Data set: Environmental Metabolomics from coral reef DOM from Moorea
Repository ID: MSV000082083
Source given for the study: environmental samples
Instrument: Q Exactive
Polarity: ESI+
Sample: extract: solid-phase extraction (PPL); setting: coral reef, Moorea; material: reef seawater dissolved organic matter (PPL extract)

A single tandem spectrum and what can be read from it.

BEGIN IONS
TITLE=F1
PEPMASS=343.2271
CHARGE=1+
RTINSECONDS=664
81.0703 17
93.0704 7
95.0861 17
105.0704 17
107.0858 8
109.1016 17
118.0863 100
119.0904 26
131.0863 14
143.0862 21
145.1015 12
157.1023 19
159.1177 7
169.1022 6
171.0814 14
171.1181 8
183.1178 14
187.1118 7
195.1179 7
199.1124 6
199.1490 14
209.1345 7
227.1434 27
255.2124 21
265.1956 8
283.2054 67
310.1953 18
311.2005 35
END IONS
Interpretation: Ion C22H31O3+, likely [M+H-H2O]+ of C22H32O4; structure open. This scan alone may not settle the call.
Assigned peaks: 81.0703 C6H9+; 93.0704 C7H9+; 95.0861 C7H11+; 105.0704 C8H9+; 107.0858 C8H11+; 109.1016 C8H13+; 131.0863 C10H11+; 143.0862 C11H11+; 145.1015 C11H13+; 159.1177 C12H15+; 169.1022 C13H13+; 171.0814 C12H11O+; 183.1178 C14H15+; 187.1118 C13H15O+; 195.1179 C15H15+; 199.1124 C14H15O+; 199.1490 C15H19+; 227.1434 C16H19O+; 265.1956 C20H25+; 283.2054 C20H27O+; 311.2005 C21H27O2+
